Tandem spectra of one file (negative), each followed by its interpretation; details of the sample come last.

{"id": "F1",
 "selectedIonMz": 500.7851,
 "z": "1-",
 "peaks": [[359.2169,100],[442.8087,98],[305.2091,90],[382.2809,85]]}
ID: Reads as inorganic or metal-containing ion. A better scan would help confirm this. (p = 0.77). Observed at 1081 s. CE 30.

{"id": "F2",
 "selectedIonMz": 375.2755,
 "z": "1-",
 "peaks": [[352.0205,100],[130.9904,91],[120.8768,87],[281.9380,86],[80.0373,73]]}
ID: Ion formula probably C20H39O6-. Some main peaks are unassigned, so the spectrum may be mixed. Observed at 1067 s. CE 30.

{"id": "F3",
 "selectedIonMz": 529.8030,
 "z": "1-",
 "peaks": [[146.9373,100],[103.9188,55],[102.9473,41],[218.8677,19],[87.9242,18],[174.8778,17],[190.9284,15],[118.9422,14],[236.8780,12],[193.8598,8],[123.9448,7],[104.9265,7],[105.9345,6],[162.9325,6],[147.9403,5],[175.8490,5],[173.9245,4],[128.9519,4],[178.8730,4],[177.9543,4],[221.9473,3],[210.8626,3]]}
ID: Reads as inorganic or metal-containing ion. (p = 0.80). Observed at 1083 s. CE 30.

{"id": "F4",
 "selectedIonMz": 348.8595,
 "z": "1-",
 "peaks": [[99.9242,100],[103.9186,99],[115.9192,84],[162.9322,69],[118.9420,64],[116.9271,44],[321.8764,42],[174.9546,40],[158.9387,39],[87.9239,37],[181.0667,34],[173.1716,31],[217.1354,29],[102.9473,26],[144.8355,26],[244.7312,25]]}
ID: Reads as inorganic or metal-containing ion. (p = 0.80). Observed at 1081 s. CE 30.

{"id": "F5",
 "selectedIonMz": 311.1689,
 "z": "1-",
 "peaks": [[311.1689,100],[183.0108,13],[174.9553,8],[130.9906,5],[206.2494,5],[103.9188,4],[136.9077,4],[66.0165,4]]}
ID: Ion formula C17H27O3S-; adduct and structure open. A better scan would help confirm this. Observed at 1122 s. CE 30.

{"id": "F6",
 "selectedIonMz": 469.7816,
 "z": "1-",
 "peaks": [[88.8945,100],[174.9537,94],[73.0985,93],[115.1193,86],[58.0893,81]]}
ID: Reads as inorganic or metal-containing ion. A better scan would help confirm this. (p = 0.78). Observed at 1081 s. CE 30.

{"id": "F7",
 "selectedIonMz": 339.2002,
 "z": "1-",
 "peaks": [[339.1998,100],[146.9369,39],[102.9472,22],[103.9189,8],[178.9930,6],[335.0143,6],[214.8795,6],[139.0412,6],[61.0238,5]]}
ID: Ion formula probably C19H31O3S-. Observed at 1067 s. CE 30.

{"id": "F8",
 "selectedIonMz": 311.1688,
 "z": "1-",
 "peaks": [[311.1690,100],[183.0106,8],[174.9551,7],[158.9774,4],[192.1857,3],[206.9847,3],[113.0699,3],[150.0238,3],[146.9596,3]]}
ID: Ion formula probably C17H27O3S-. The call may need more than this one scan. Observed at 1072 s. CE 30.

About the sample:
Species named by the depositors: Reticulitermes speratus
Mass spectrometer: Q Exactive
Sample metadata: tissue: Queen food; isolate: QF_MT552; organism: Reticulitermes speratus
Accession: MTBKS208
